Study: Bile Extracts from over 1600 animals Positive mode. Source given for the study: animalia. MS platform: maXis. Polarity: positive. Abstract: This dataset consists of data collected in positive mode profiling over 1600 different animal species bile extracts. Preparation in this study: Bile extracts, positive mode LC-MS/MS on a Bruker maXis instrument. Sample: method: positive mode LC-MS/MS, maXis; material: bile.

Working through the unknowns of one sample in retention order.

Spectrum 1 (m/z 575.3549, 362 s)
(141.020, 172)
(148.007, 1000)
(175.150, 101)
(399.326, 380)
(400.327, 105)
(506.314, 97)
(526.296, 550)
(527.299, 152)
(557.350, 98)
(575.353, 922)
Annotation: Composition C31H52NaO8+; not identified further. This ion alone may not settle the call. Some main peaks are unassigned, so the spectrum may be mixed.

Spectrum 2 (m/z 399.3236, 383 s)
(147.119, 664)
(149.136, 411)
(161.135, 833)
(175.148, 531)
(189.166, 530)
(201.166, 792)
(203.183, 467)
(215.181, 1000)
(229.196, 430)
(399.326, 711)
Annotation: Composition C27H43O2+; not identified further. This scan alone may not settle the call. Some main peaks are unassigned, so the spectrum may be mixed.

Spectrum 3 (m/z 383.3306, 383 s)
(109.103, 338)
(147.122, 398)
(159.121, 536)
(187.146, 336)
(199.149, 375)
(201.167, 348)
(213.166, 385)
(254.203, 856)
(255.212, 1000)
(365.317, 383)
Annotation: Best ion formula, uncertain: C27H43O+. This scan alone may not settle the call. Some main peaks are unassigned, so the spectrum may be mixed.

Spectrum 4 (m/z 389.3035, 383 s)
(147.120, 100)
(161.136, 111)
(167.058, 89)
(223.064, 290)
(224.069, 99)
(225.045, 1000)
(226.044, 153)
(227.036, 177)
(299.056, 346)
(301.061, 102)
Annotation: Likely siloxane background ion.

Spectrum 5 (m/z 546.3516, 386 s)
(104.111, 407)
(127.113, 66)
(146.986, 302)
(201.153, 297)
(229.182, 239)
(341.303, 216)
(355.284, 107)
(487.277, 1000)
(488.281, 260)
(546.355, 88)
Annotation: Best ion formula, uncertain: C26H54NNaO7P+. This scan alone may not settle the call.

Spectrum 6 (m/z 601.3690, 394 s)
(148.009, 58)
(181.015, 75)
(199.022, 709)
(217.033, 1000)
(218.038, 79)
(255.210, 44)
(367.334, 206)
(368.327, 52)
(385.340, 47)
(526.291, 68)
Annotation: Ion C33H54NaO8+, likely [M+Na]+ of C33H54O8; structure open. Likely class: Steroids and steroid derivatives.
Annotated peaks: 181.015 C8H5O5+; 199.022 C6H8NaO6+; 217.033 C6H10NaO7+

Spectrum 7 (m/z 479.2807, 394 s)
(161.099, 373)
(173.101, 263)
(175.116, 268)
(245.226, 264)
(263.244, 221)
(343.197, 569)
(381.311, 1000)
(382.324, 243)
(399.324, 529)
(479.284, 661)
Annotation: Best ion formula, uncertain: C27H43O5S+.

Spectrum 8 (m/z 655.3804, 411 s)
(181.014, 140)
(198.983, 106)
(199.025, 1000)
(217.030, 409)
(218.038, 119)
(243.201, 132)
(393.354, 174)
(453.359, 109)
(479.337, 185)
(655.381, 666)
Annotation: Best ion formula, uncertain: C36H56NaO9+.
Annotated peaks: 181.014 C8H5O5+; 199.025 C8H7O6+; 393.354 C29H45+; 655.381 C36H56NaO9+ (precursor)

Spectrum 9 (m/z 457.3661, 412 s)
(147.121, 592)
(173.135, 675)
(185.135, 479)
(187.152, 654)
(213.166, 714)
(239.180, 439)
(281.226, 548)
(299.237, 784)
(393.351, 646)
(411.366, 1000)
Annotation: Best ion formula, uncertain: C30H49O3+. This scan alone may not settle the call. Some main peaks are unassigned, so the spectrum may be mixed.

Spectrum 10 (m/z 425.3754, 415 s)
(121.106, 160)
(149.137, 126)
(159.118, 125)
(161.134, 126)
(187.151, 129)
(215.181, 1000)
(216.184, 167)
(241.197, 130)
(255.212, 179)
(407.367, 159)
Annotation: Best ion formula, uncertain: C30H49O+. This scan alone may not settle the call.
Annotated peaks: 159.118 C12H15+; 161.134 C12H17+; 215.181 C16H23+; 241.197 C18H25+; 255.212 C19H27+; 407.367 C30H47+ (loss of H2O)

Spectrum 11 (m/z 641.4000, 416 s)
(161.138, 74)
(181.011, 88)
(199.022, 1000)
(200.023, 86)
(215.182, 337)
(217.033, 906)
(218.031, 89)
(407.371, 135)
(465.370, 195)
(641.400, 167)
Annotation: Ion C36H58NaO8+, likely [M+Na]+ of C36H58O8; structure open.
Annotated peaks: 181.011 C6H6NaO5+; 199.022 C6H8NaO6+; 217.033 C6H10NaO7+; 407.371 C30H47+; 465.370 C30H50NaO2+; 641.400 C36H58NaO8+ (precursor)

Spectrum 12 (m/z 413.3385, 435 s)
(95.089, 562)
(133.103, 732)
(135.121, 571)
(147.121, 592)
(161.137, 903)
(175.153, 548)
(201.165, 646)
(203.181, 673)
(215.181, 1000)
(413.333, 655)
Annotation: No confident match or formula.

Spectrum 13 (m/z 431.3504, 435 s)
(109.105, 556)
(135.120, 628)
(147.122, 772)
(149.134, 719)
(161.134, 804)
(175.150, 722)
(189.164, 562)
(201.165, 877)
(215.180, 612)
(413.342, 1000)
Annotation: Best ion formula, uncertain: C28H47O3+. This scan alone may not settle the call. Some main peaks are unassigned, so the spectrum may be mixed.

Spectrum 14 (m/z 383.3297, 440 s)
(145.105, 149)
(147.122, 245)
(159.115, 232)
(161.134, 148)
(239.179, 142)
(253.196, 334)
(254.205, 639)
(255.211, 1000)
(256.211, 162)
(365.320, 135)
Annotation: Formula candidates: C27H43O+ 0.85. If C27H43O+: assigned ions: 365.320 C27H41+, 255.211 C19H27+, 253.196 C19H25+, 239.179 C18H23+. Neutral losses: H2O to 365.320.

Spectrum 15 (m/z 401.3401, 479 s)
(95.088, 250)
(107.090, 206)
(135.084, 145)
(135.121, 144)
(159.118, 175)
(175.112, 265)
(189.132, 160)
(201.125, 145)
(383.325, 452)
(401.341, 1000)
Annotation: Composition C27H45O2+; not identified further.

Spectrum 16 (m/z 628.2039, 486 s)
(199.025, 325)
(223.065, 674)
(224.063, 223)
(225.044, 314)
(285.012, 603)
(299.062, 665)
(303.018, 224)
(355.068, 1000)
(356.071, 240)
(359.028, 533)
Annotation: Likely siloxane background ion.

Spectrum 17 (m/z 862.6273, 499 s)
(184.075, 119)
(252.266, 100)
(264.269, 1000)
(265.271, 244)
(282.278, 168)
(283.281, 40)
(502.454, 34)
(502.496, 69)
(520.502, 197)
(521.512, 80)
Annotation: Likely the lipid Hex2Cer 34:1;O2 (C46H87NO13, [M+H]+). This scan alone may not settle the call.
Annotated peaks: 184.075 C12H10NO+; 264.269 C18H34N+

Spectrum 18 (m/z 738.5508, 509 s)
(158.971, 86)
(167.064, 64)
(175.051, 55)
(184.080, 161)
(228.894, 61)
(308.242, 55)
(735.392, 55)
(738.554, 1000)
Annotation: Composition C40H77NNaO9+; not identified further. This ion alone may not settle the call.

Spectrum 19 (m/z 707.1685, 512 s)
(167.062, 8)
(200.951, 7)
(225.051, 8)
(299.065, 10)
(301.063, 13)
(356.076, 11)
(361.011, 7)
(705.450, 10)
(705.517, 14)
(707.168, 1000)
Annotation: Likely siloxane background ion. This scan alone may not settle the call.

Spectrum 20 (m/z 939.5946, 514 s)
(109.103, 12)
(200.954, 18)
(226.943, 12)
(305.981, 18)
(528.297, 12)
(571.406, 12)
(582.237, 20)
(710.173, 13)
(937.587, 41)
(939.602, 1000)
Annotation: Best ion formula, uncertain: C51H88O13P+. This scan alone may not settle the call.

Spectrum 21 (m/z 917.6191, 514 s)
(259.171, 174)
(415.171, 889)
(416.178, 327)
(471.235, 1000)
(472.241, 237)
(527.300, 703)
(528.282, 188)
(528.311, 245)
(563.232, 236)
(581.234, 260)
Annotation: [M+H]+ of C56H84O10; best candidate, uncertain: CC(C)(C)c1cc(CCC(=O)OCC(CO)(COC(=O)CCc2cc(C(C)(C)C)c(O)c(C(C)(C)C)c2)COC(=O)CCc2cc(C(C)(C)C)c(O)c(C(C)(C)C)c2)cc(C(C)(C)C)c1O. This scan alone may not settle the call.
Annotated peaks: 259.171 C17H23O2+; 415.171 C30H23O2+; 471.235 C34H31O2+; 527.300 C31H43O7+; 528.311 C31H44O7+•; 563.232 C32H35O9+
Chance of each structure for C56H84O10 [M+H]+: CC(C)(C)c1cc(CCC(=O)OCC(CO)(COC(=O)CCc2cc(C(C)(C)C)c(O)c(C(C)(C)C)c2)COC(=O)CCc2cc(C(C)(C)C)c(O)c(C(C)(C)C)c2)cc(C(C)(C)C)c1O, p=0.51; something else, p=0.49

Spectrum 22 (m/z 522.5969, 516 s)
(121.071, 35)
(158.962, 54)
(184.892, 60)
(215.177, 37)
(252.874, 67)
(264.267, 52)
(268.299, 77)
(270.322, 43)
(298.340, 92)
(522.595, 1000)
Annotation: Best ion formula, uncertain: C36H76N+.

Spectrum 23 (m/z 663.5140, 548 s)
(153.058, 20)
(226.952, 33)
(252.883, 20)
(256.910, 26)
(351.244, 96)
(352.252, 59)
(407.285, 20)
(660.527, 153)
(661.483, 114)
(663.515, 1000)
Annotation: Best ion formula, uncertain: C38H72NaO7+. This scan alone may not settle the call.

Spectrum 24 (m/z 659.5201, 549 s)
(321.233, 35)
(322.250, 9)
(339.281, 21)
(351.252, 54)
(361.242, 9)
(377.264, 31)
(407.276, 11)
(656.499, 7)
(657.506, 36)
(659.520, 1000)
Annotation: Best ion formula, uncertain: C39H72NaO6+. This scan alone may not settle the call.

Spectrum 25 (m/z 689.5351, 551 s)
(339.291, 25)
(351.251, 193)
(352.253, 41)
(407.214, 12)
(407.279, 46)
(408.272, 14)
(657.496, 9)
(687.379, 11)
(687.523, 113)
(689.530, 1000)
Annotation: Best ion formula, uncertain: C40H74NaO7+.
Annotated peaks: 339.291 C21H39O3+; 351.251 C19H36NaO4+; 689.530 C40H74NaO7+ (precursor)

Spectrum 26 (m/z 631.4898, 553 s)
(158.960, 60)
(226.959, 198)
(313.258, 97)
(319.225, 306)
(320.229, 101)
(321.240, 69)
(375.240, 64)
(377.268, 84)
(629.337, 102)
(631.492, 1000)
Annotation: Composition C37H68NaO6+; not identified further. This scan alone may not settle the call.

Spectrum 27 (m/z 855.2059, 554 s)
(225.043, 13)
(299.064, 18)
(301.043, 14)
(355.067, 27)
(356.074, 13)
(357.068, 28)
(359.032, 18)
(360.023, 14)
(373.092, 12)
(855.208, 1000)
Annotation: Best ion formula, uncertain: C42H40NaO18+. This scan alone may not settle the call.
Annotated peaks: 301.043 C8H13O12+; 855.208 C42H40NaO18+ (precursor)

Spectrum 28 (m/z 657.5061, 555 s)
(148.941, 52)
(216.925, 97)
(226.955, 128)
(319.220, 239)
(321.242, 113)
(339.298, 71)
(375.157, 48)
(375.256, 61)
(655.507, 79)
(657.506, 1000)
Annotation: Best ion formula, uncertain: C39H70NaO6+. This scan alone may not settle the call.

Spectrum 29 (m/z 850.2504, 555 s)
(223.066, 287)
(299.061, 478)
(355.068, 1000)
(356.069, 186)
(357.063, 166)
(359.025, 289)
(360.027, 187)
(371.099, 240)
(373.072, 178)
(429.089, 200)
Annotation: Likely siloxane background ion. This scan alone may not settle the call.

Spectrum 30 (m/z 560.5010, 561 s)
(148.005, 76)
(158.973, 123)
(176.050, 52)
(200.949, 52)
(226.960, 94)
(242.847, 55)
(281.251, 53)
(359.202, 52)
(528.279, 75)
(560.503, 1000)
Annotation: Best ion formula, uncertain: C36H66NO3+. This scan alone may not settle the call.
